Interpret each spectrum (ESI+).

{"SpectrumId": "S1", "SelectedIonMz": 689.5200, "Charge": "1+", "peak_list": [[79.055, 11, "C6H7+"], [81.070, 62, "C6H9+"], [83.086, 25, "C6H11+"], [85.102, 29, "C6H13+"], [87.093, 15], [89.061, 6], [93.071, 15], [95.087, 70], [97.103, 17], [101.061, 6, "C5H9O2+"], [105.071, 11, "C8H9+"], [107.087, 11, "C8H11+"], [109.102, 34, "C8H13+"], [119.087, 6, "C9H11+"], [121.103, 12], [123.119, 23], [125.098, 6], [155.012, 18], [163.150, 6], [169.029, 12], [225.224, 6], [263.240, 12], [313.278, 5], [561.487, 139], [562.490, 37], [575.503, 139], [576.507, 51], [689.517, 1000, "C36H74NaO10+ precursor"]]}
Call: C36H74NaO10+; most likely C36H74O10 as [M+Na]+. No structure assigned. Class: Organooxygen compounds. This ion alone may not settle the call. Retention time: 6.3 min.

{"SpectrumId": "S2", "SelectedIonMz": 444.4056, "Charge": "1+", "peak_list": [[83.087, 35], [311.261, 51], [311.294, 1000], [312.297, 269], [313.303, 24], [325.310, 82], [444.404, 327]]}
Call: Candidate ion formulas, none certain: C26H54NO4+ 0.72. Under C26H54NO4+: peaks explained: 325.310 C21H41O2+, 311.294 C20H39O2+. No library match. Retention time: 6.4 min.

{"SpectrumId": "S3", "SelectedIonMz": 254.0996, "Charge": "1+", "peak_list": [[86.061, 31], [87.045, 478, "C4H7O2+"], [88.048, 28], [101.060, 37], [172.097, 1000, "C8H14NO3+ (C2H3NaO2 lost)"], [173.101, 95], [186.113, 83, "C9H16NO3+ (CHNaO2 lost)"], [194.079, 58, "C8H13NNaO3+ (C2H4O2 lost)"], [254.099, 156, "C10H17NNaO5+ precursor"]]}
Call: [M+Na]+ of C10H17NO5; best candidate, uncertain: 2-[acetyl(2-acetyloxyethyl)amino]ethyl acetate, CC(=O)OCCN(CCOC(C)=O)C(C)=O. Class: Carboxylic acids and derivatives. Retention time: 6.3 min.
Candidates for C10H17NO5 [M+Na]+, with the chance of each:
- 2-[acetyl(2-acetyloxyethyl)amino]ethyl acetate, CC(=O)OCCN(CCOC(C)=O)C(C)=O, p=0.65
- something else, p=0.35

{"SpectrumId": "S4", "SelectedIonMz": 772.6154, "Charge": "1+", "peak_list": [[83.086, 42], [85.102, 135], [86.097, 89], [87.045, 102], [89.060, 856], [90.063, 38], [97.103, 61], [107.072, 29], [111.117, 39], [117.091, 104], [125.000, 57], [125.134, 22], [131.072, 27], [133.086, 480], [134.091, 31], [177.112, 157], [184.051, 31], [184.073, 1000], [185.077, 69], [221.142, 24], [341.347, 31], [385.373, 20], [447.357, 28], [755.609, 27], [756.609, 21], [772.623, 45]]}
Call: Low-mass fragments fit 133.086 C6H13O3+, 117.091 C6H13O2+, 89.060 C4H9O2+, 87.045 C4H7O2+, 86.097 C5H12N+, 85.102 C6H13+. No formula scored well. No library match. Retention time: 6.3 min.

{"SpectrumId": "S5", "SelectedIonMz": 798.6466, "Charge": "1+", "peak_list": [[79.055, 35], [81.071, 41, "C6H9+"], [91.055, 22], [93.070, 35], [94.066, 51, "C6H8N+"], [95.086, 44, "C7H11+"], [96.081, 25], [107.086, 35], [109.101, 24], [119.086, 28], [121.101, 42, "C9H13+"], [135.117, 26], [184.074, 27], [233.226, 24], [245.226, 35], [250.253, 66, "C17H32N+"], [262.253, 1000, "C18H32N+"], [263.256, 208], [280.263, 75, "C18H34NO+"], [356.352, 34], [588.571, 32], [600.571, 174, "C40H74NO2+"], [601.574, 92, "C44H73+"], [602.584, 41], [618.582, 97, "C40H76NO3+"], [619.586, 50], [731.458, 40], [780.635, 33]]}
Call: Tentatively the lipid HexCer 40:2;O3 (C46H87NO9, [M+H]+). Retention time: 6.4 min.

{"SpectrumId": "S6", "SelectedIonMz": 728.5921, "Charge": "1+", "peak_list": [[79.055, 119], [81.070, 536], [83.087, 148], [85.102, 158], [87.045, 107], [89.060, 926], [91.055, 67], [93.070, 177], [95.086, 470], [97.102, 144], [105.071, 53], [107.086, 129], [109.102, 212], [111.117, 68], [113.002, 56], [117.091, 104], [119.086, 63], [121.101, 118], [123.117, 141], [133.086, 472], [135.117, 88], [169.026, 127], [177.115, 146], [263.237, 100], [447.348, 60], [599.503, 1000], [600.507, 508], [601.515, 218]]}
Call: Low-mass fragments fit 135.117 C10H15+, 133.086 C6H13O3+, 123.117 C9H15+, 121.101 C9H13+, 119.086 C9H11+, 117.091 C6H13O2+, 111.117 C8H15+, 109.102 C8H13+, 107.086 C8H11+, 97.102 C7H13+, 95.086 C7H11+, 93.070 C7H9+, 91.055 C7H7+, 89.060 C4H9O2+, 85.102 C6H13+, 81.070 C6H9+, 79.055 C6H7+. No formula scored well. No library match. Retention time: 6.3 min.

{"SpectrumId": "S7", "SelectedIonMz": 464.4320, "Charge": "1+", "peak_list": [[81.071, 25], [83.087, 54], [85.102, 219, "C6H13+"], [89.060, 1000], [90.064, 24], [95.087, 53], [97.102, 32], [99.118, 20], [107.071, 96, "C4H11O3+"], [109.103, 23], [111.118, 50, "C8H15+"], [117.093, 24], [133.088, 451], [134.091, 23], [149.025, 58], [151.099, 87], [177.099, 25], [177.115, 105], [195.123, 450, "C8H19O5+"], [196.129, 54], [447.348, 30], [447.405, 281, "C26H55O5+ (NH3 lost)"], [448.354, 30], [448.417, 113]]}
Call: Tentatively 2-[2-[2-(2-octadecoxyethoxy)ethoxy]ethoxy]ethanol, CCCCCCCCCCCCCCCCCCOCCOCCOCCOCCO or a related isomer (C26H54O5, [M+NH4]+). Class: Organooxygen compounds. Retention time: 6.3 min.
Candidates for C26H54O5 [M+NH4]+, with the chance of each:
- 2-[2-[2-(2-octadecoxyethoxy)ethoxy]ethoxy]ethanol, CCCCCCCCCCCCCCCCCCOCCOCCOCCOCCO, p=0.68
- something else, p=0.32

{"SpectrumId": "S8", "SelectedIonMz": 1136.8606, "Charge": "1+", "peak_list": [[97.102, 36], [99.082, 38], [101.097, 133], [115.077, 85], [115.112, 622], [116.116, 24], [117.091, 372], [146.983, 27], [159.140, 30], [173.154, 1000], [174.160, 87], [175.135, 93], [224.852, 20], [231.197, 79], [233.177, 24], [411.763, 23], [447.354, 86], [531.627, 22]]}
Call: Low-mass fragments fit 117.091 C6H13O2+, 115.112 C7H15O+. No formula scored well. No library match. Retention time: 6.4 min.

{"SpectrumId": "S9", "SelectedIonMz": 709.4766, "Charge": "1+", "peak_list": [[81.071, 168], [83.087, 45], [85.103, 43], [87.045, 50], [89.061, 39], [93.071, 48], [95.086, 166, "C7H11+"], [109.102, 85, "C8H13+"], [117.093, 42], [123.119, 41], [134.982, 1000, "CH5NaO4P+"], [383.148, 53], [439.204, 78], [453.245, 44], [495.266, 134], [496.271, 82], [551.330, 78], [552.334, 66], [575.502, 137, "C35H68NaO4+"], [576.504, 72], [597.485, 585], [598.489, 303], [599.500, 138], [607.393, 76], [608.392, 60], [663.454, 62], [664.463, 64], [709.479, 358, "C38H71NaO8P+ precursor"]]}
Call: Tentatively CCCCCC=CCC=CCCCCCCCCCC(=O)OC(COC(=O)CCCCCCCCCCCCC)COP(=O)(O)OC or a related isomer (C38H71O8P, [M+Na]+). Class: Glycerophospholipids. Retention time: 6.3 min.
Candidates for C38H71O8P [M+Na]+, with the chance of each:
- CCCCCC=CCC=CCCCCCCCC(=O)OC(COC(=O)CCCCCCCCCCCCCCC)COP(=O)(O)OC, p=0.21
- CCCC=CCC=CCCCCCCCC(=O)OC(COC(=O)CCCCCCCCCCCCCCCCC)COP(=O)(O)OC, p=0.04
- CCCCCC=CCC=CCCCCCCCCCC(=O)OC(COC(=O)CCCCCCCCCCCCC)COP(=O)(O)OC, p=0.03
- CCCCCCC=CCC=CCCCCCCCC(=O)OC(COC(=O)CCCCCCCCCCCCCC)COP(=O)(O)OC, p=0.03
- something else, p=0.69

{"SpectrumId": "S10", "SelectedIonMz": 268.1156, "Charge": "1+", "peak_list": [[86.061, 20], [87.045, 487, "C4H7O2+"], [90.978, 62], [95.086, 33], [98.985, 135], [101.060, 536, "C5H9O2+"], [102.064, 22], [172.097, 675, "C8H14NO3+ (C3H5NaO2 lost)"], [173.103, 69], [186.112, 1000, "C9H16NO3+ (C2H3NaO2 lost)"], [187.117, 121], [208.097, 23], [251.205, 23], [268.115, 291, "C11H19NNaO5+ precursor"]]}
Call: C11H19NNaO5+; most likely C11H19NO5 as [M+Na]+. No structure assigned. Class: Carboxylic acids and derivatives. This ion alone may not settle the call. Retention time: 6.4 min.

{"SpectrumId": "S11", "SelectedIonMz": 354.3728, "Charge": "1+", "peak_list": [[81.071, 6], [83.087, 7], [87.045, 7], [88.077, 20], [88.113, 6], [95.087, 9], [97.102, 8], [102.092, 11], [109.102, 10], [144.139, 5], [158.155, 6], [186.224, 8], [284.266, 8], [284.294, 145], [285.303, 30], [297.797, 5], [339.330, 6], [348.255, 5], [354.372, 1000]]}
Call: The ion is C23H48NO+. Retention time: 6.4 min.

{"SpectrumId": "S12", "SelectedIonMz": 552.4833, "Charge": "1+", "peak_list": [[83.086, 38], [85.102, 162, "C6H13+"], [87.045, 33], [89.060, 1000], [90.064, 52], [97.102, 58, "C7H13+"], [99.117, 25], [107.071, 35], [111.117, 40, "C8H15+"], [117.091, 35], [133.086, 502], [134.089, 32], [177.112, 172], [239.149, 27], [283.175, 132, "C12H27O7+"], [341.341, 38], [342.344, 21], [447.351, 23], [535.457, 137, "C30H63O7+ (NH3 lost)"], [536.459, 64]]}
Call: Likely CCCCCCCCCCCCCCCCCCOCCOCCOCCOCCOCCOCCO or a close isomer (C30H62O7, [M+NH4]+). Class: Organooxygen compounds. Retention time: 6.3 min.
Candidates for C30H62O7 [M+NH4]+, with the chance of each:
- CCCCCCCCCCCCCCCCCCOCCOCCOCCOCCOCCOCCO, p=0.71
- something else, p=0.29

{"SpectrumId": "S13", "SelectedIonMz": 508.4579, "Charge": "1+", "peak_list": [[83.087, 49], [85.102, 184, "C6H13+"], [87.045, 34], [89.060, 1000], [90.065, 44], [97.103, 68], [99.118, 20], [107.072, 44], [111.117, 67, "C8H15+"], [133.088, 549], [134.091, 39], [151.099, 47], [177.112, 126], [195.126, 39], [239.149, 249, "C10H23O6+"], [240.155, 31], [491.430, 245, "C28H59O6+ (NH3 lost)"], [492.434, 107]]}
Call: Tentatively 2-[2-[2-[2-(2-octadecoxyethoxy)ethoxy]ethoxy]ethoxy]ethanol, CCCCCCCCCCCCCCCCCCOCCOCCOCCOCCOCCO or a related isomer (C28H58O6, [M+NH4]+). Class: Organooxygen compounds. Retention time: 6.3 min.
Candidates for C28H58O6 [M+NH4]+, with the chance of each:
- 2-[2-[2-[2-(2-octadecoxyethoxy)ethoxy]ethoxy]ethoxy]ethanol, CCCCCCCCCCCCCCCCCCOCCOCCOCCOCCOCCO, p=0.59
- something else, p=0.41

{"SpectrumId": "S14", "SelectedIonMz": 695.4606, "Charge": "1+", "peak_list": [[79.056, 63], [81.071, 386, "C6H9+"], [83.087, 168, "C6H11+"], [85.102, 94, "C6H13+"], [87.045, 50, "C4H7O2+"], [89.061, 65], [93.071, 75, "C7H9+"], [95.086, 366, "C7H11+"], [109.103, 186], [115.076, 73, "C6H11O2+"], [117.092, 151], [120.966, 299], [123.118, 63, "C9H15+"], [133.087, 56], [133.102, 64, "C10H13+"], [134.982, 1000, "CH5NaO4P+"], [175.135, 63], [311.299, 74], [561.498, 227], [575.514, 242], [576.516, 83], [583.470, 813], [584.472, 372], [585.487, 58, "C36H66NaO4+"], [597.486, 681, "C37H66NaO4+ (H3PO4 lost)"], [598.492, 288], [599.512, 218], [617.472, 204]]}
Call: Tentatively CCCCC=CCCCCCCCC(=O)OCC(COP(=O)(O)OC)OC(=O)CCCCCCCC=CCCCCCCCCC or a related isomer (C37H69O8P, [M+Na]+). Class: Glycerophospholipids. Retention time: 6.4 min.
Candidates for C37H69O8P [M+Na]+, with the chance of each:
- CCCCCC=CCC=CCCCCCCCC(=O)OC(COC(=O)CCCCCCCCCCCCCC)COP(=O)(O)OC, p=0.07
- CCCCCC=CCC=CCCCCCCCCCC(=O)OC(COC(=O)CCCCCCCCCCCC)COP(=O)(O)OC, p=0.06
- CCCCC=CCC=CCCCCCCCC(=O)OC(COC(=O)CCCCCCCCCCCCCCC)COP(=O)(O)OC, p=0.05
- CCCCC=CCCCCCCCC(=O)OCC(COP(=O)(O)OC)OC(=O)CCCCCCCC=CCCCCCCCCC, p=0.03
- something else, p=0.79

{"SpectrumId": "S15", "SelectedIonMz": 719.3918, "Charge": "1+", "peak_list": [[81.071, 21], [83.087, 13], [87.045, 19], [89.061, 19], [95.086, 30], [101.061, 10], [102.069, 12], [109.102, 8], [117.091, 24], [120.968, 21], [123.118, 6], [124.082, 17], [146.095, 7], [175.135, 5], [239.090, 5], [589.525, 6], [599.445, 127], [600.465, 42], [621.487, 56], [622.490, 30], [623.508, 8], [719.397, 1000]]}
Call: Low-mass fragments fit 117.091 C6H13O2+, 109.102 C8H13+, 95.086 C7H11+. No formula scored well. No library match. Retention time: 6.3 min.

{"SpectrumId": "S16", "SelectedIonMz": 684.5622, "Charge": "1+", "peak_list": [[83.086, 56, "C6H11+"], [85.102, 193, "C6H13+"], [87.045, 73, "C4H7O2+"], [89.060, 1000], [90.064, 36], [95.086, 34], [97.102, 81, "C7H13+"], [99.118, 28], [107.072, 39], [111.118, 45], [117.091, 84, "C6H13O2+"], [131.072, 28], [133.086, 596], [134.091, 46], [161.119, 27], [177.112, 238], [221.139, 39], [239.153, 25], [282.279, 50, "C18H36NO+"], [283.180, 24], [341.341, 59], [385.368, 34], [415.253, 49], [447.349, 32], [666.637, 30], [667.548, 67], [668.540, 37], [684.561, 42, "C36H78NO10+ precursor"]]}
Call: Tentatively CCCCCCCCCCCCCCCCCCOCCOCCOCCOCCOCCOCCOCCOCCOCCO or a related isomer (C36H74O10, [M+NH4]+). Class: Organooxygen compounds. Retention time: 6.3 min.
Candidates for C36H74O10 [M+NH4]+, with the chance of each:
- CCCCCCCCCCCCCCCCCCOCCOCCOCCOCCOCCOCCOCCOCCOCCO, p=0.53
- something else, p=0.47

{"SpectrumId": "S17", "SelectedIonMz": 860.6691, "Charge": "1+", "peak_list": [[83.086, 59, "C6H11+"], [85.102, 189, "C6H13+"], [87.045, 160, "C4H7O2+"], [89.060, 1000, "C4H9O2+"], [90.064, 43], [97.102, 63, "C7H13+"], [107.072, 30], [111.118, 36], [117.093, 107], [131.072, 40], [133.086, 514, "C6H13O3+"], [134.091, 32], [161.119, 28], [175.099, 30], [177.112, 211, "C8H17O4+"], [221.141, 27], [283.178, 23], [341.348, 38], [441.306, 35], [442.307, 27], [447.356, 29], [583.264, 26], [605.250, 27], [843.660, 28], [860.666, 48, "C44H94NO14+ precursor"]]}
Call: Tentatively CCCCCCCCCCCCCCCCCCOCCOCCOCCOCCOCCOCCOCCOCCOCCOCCOCCOCCOCCO or a related isomer (C44H90O14, [M+NH4]+). Class: Organooxygen compounds. Retention time: 6.2 min.
Candidates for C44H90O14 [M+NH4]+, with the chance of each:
- CCCCCCCCCCCCCCCCCCOCCOCCOCCOCCOCCOCCOCCOCCOCCOCCOCCOCCOCCO, p=0.59
- something else, p=0.41

{"SpectrumId": "S18", "SelectedIonMz": 640.5361, "Charge": "1+", "peak_list": [[83.086, 54, "C6H11+"], [85.102, 177, "C6H13+"], [87.045, 57], [89.060, 1000], [90.064, 31], [95.087, 22], [97.102, 79, "C7H13+"], [99.118, 24], [107.071, 28], [111.118, 40], [117.093, 59], [133.086, 483], [134.089, 44], [177.112, 177], [221.139, 30], [283.268, 30], [341.342, 42, "C22H45O2+"], [371.227, 49, "C16H35O9+"], [447.349, 34], [623.507, 50], [624.513, 41]]}
Call: Tentatively CCCCCCCCCCCCCCCCCCOCCOCCOCCOCCOCCOCCOCCOCCO or a related isomer (C34H70O9, [M+NH4]+). Class: Organooxygen compounds. Retention time: 6.3 min.
Candidates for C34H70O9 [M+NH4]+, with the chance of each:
- CCCCCCCCCCCCCCCCCCOCCOCCOCCOCCOCCOCCOCCOCCO, p=0.63
- something else, p=0.37

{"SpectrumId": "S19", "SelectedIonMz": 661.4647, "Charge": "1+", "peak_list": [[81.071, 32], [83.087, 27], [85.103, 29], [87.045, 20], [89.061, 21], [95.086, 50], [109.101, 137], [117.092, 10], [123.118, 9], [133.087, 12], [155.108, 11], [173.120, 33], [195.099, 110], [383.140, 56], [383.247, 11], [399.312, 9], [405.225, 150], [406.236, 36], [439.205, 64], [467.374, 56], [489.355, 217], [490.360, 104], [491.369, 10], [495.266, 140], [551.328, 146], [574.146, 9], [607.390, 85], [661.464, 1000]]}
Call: Ion formula probably C37H66NaO8+. This scan alone may not settle the call. Retention time: 6.3 min.

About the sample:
Mass spectrometer: Q-Exactive
Method: Q-Exactive LC-MS/MS
Run type: blank
Data set: 3D-Maize I
